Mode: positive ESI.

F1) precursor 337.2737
337.2730 100 C21H37O3+ (precursor)
319.2633 48 C21H35O2+ (H2O lost)
221.1903 35 C15H25O+
165.1273 29 C11H17O+
107.0867 18
109.1022 13 C8H13+
95.0858 12 C7H11+
135.1173 11 C10H15+
121.1023 11
149.1322 11 C11H17+
167.1425 10 C11H19O+
153.1272 10 C10H17O+
320.2679 8
109.0658 8 C7H9O+
291.2708 8
119.0866 8
93.0712 8
263.1999 7 C17H27O2+ (C4H10O lost)
105.0699 7 C8H9+
97.0661 7
161.1335 6 C12H17+
81.0725 6
147.1162 6 C11H15+
123.1168 6 C9H15+
99.0808 5 C6H11O+
111.0807 5 C7H11O+
123.0804 5 C8H11O+
151.1121 5 C10H15O+
179.1431 5 C12H19O+
175.1476 5 C13H19+
163.1486 4 C12H19+
151.1500 4
137.0945 4
141.1283 4 C9H17O+
193.1597 3
249.1840 3 C16H25O2+ (C5H12O lost)
Best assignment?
Likely formula C21H36O3 ([M+H]+, ion C21H37O3+). Retention 541 s.
Chance of each structure for C21H36O3 [M+H]+: 3-Methyl-5-pentyl-2-furanundecanoic acid, CCCCCc1cc(C)c(CCCCCCCCCCC(=O)O)o1, p=10% | none of these, p=90%

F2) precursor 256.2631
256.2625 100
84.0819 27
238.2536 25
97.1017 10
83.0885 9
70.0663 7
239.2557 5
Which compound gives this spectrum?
Ion formula C16H34NO+; adduct and structure open. A better scan would help confirm this. Retention 551 s.

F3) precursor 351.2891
351.2890 100 C22H39O3+ (precursor)
333.2781 33 C22H37O2+ (H2O lost)
167.1427 15 C11H19O+
107.0860 11 C8H11+
179.1418 10
95.0865 9 C7H11+
305.2831 9 C21H37O+ (CH2O2 lost)
121.1011 8 C9H13+
109.1015 7 C8H13+
334.2811 7
123.0803 6 C8H11O+
149.1320 6 C11H17+
163.1479 6 C12H19+
135.1165 5 C10H15+
277.2159 5 C18H29O2+ (C4H10O lost)
93.0706 5 C7H9+
281.2095 4
119.0856 4 C9H11+
111.0808 4 C7H11O+
263.1996 4 C17H27O2+ (C5H12O lost)
81.0712 4
123.1168 4 C9H15+
109.0654 3 C7H9O+
181.1581 3 C12H21O+
177.1641 3 C13H21+
137.1321 3 C10H17+
165.1268 3 C11H17O+
147.1170 3 C11H15+
133.1009 2 C10H13+
97.0652 2 C6H9O+
83.0869 2
221.1900 2 C15H25O+
193.1583 2 C13H21O+
137.0964 2 C9H13O+
315.2680 2 C22H35O+ (2 H2O lost)
151.1476 2 C11H19+
What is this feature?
Tentatively 3,4-Dimethyl-5-pentyl-2-furanundecanoic acid, CCCCCc1oc(CCCCCCCCCCC(=O)O)c(C)c1C or a related isomer (C22H38O3, [M+H]+). Retention 553 s.
Chance of each structure for C22H38O3 [M+H]+: 3,4-Dimethyl-5-pentyl-2-furanundecanoic acid, CCCCCc1oc(CCCCCCCCCCC(=O)O)c(C)c1C, p=41% | 11-(5-hexyl-4-methylfuran-2-yl)undecanoic acid, CCCCCCc1oc(CCCCCCCCCCC(=O)O)cc1C, p=4% | none of these, p=55%

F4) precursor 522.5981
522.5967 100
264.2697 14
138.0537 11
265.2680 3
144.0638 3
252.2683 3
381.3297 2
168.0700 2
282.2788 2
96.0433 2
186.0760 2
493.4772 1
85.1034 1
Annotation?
Ion formula C36H76N+; adduct and structure open. A better scan would help confirm this. Retention 553 s.

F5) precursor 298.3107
298.3094 100 C19H40NO+ (precursor)
256.2631 17 C16H34NO+ (C3H6 lost)
102.0926 6
116.1074 3 C6H14NO+
257.2633 3
130.1218 2 C7H16NO+
280.3028 1
117.1060 1
70.0681 1
Identity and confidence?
Likely formula C19H39NO ([M+H]+, ion C19H40NO+). A better scan would help confirm this. Retention 555 s.

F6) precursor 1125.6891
492.4779 100 C32H62NO2+
264.2683 50 C18H34N+
493.4813 34
654.5309 22 C38H72NO7+
274.0917 19 C11H16NO7+
474.4674 16 C32H60NO+
292.1024 12 C11H18NO8+
265.2716 10
655.5340 9
816.5841 8 C44H82NO12+
282.2785 7 C18H36NO+
1107.6782 6 C55H99N2O20+ (H2O lost)
494.4838 6
475.4702 6
510.4877 5 C32H64NO3+
1108.6818 4
817.5873 4
462.4675 3
252.2688 3
476.4790 3
672.5414 2
275.0951 2
Which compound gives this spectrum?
Tentatively GM3 d18:1/14:0, CCCCCCCCCCCCCC=CC(O)C(COC1OC(CO)C(OC2OC(CO)C(O)C(OC3(C(=O)O)CC(O)C(NC(C)=O)C(C(O)C(O)CO)O3)C2O)C(O)C1O)NC(=O)CCCCCCCCCCCCC or a related isomer (C55H100N2O21, [M+H]+). Retention 558 s.
Chance of each structure for C55H100N2O21 [M+H]+: GM3 d18:1/14:0, CCCCCCCCCCCCCC=CC(O)C(COC1OC(CO)C(OC2OC(CO)C(O)C(OC3(C(=O)O)CC(O)C(NC(C)=O)C(C(O)C(O)CO)O3)C2O)C(O)C1O)NC(=O)CCCCCCCCCCCCC, p=53% | none of these, p=47%

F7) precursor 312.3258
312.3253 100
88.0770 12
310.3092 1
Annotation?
Ion formula C20H42NO+; adduct and structure open. A better scan would help confirm this. Retention 564 s.

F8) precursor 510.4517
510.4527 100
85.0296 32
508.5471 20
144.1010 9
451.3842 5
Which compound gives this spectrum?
Ion formula C31H60NO4+; adduct and structure open. Retention 577 s.

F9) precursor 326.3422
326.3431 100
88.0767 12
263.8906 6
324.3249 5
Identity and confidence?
Best ion formula, uncertain: C21H44NO+. A better scan would help confirm this. Retention 583 s.

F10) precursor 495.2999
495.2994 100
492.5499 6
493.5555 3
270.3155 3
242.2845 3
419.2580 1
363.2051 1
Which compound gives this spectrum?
Best ion formula, uncertain: C33H39N2O2+. A better scan would help confirm this. Retention 587 s.

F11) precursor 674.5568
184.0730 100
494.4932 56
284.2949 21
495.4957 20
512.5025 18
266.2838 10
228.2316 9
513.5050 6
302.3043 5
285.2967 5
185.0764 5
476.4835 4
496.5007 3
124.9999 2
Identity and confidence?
Mass differences fit C6H10O5 to 512.5025, C6H12O6 to 494.4932. Retention 605 s.

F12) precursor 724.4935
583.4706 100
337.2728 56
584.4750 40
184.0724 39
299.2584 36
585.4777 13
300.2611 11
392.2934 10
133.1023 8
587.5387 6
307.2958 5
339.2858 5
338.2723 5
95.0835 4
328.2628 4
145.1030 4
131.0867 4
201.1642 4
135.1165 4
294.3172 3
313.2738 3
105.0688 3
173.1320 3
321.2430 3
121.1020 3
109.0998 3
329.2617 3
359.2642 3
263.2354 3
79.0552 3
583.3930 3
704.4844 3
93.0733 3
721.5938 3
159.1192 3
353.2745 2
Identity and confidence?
Ion formula C40H71NO8P+; adduct and structure open. A better scan would help confirm this. Retention 607 s.

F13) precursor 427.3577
165.0905 100 C10H13O2+
149.0945 16
205.1206 16
303.2314 13 C20H31O2+
191.1031 12
166.0955 12
321.2459 12
177.0926 9
427.3634 9
163.1136 8
151.1110 8 C10H15O+
137.0957 8 C9H13O+
175.1115 6 C12H15O+
203.1031 6
322.2460 6
304.2296 6
189.1246 6
219.1415 5
204.1126 5
275.2378 5 C19H31O+
161.1314 5
142.0225 5
135.0811 5 C9H11O+
135.1172 5 C10H15+
91.0550 4 C7H7+
276.2421 4
251.2016 4
192.1113 4
133.1012 4
202.0993 4
111.1126 3
231.1284 3
153.0883 3
105.0713 3
145.1022 3
252.2065 3
Identity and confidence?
Likely formula C29H46O2 ([M+H]+, ion C29H47O2+). Retention 618 s.
Chance of each structure for C29H46O2 [M+H]+: CC(C)=CCCC(C)=CCCC(C)CCCC1(C)CCc2c(C)c(O)c(C)c(C)c2O1, p=20% | Cc1c(C)c2c(c(C)c1O)CCC(C)(CCCC(C)CC=CC(C)C=CCC(C)C)O2, p=11% | C=CC(C(C)CCC=C(C)CCCC(C)C)C1(C)CCc2c(C)c(O)c(C)c(C)c2O1, p=4% | CC(C)=CCCC(C)CCCC(C)=CCCC1(C)CCc2c(C)c(O)c(C)c(C)c2O1 (in silico), p=3% | none of these, p=62%

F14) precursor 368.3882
368.3892 100 C24H50NO+ (precursor)
144.1379 27 C8H18NO+
145.1420 4
102.0927 2
100.0761 1 C5H10NO+
256.2642 1 C16H34NO+
88.0780 1
366.3799 1
Identity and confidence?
Tentatively 14-methyl-N-octylpentadecanamide, CCCCCCCCNC(=O)CCCCCCCCCCCCC(C)C or a related isomer (C24H49NO, [M+H]+). Retention 620 s.

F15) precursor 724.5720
260.2368 100 C18H30N+
581.4921 80 C39H65O3+
582.4951 29
337.2762 26 C24H35N+•
544.5089 25 C36H66NO2+
261.2409 22
706.5609 16 C42H76NO7+ (H2O lost)
243.2110 15 C18H27+
184.0728 14 C9H12O4+•
545.5142 14 C33H69O5+
278.2464 12
722.5528 10
380.3530 10 C24H46NO2+
583.5016 9
284.2941 8 C18H38NO+
707.5635 7
159.1152 6
131.0868 6
392.2938 5 C27H38NO+
354.2759 5
279.2485 5
526.4948 5
381.3524 5 C28H45+
349.2718 4
119.0857 4 C9H11+
123.1168 4 C9H15+
527.4988 4
338.2745 4
528.5106 4
244.2141 4
95.0868 3
348.3242 3
109.0993 3
231.2159 3
307.2981 3
85.1016 3
What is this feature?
A weak lead: HexCer 36:3;O2, C42H77NO8, [M+H]+. Retention 625 s.

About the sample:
Source given for the study: food metagenome
Instrument: maXis
Study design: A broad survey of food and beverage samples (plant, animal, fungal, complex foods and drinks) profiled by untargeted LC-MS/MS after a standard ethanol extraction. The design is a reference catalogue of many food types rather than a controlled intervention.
Material: Herring_raw
Extract: ethanol-water (19:1)
Setting: solid material, frozen
Method: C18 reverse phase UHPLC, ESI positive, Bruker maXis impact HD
Study: GFOP - Food - Beverage - Data set 1
MassIVE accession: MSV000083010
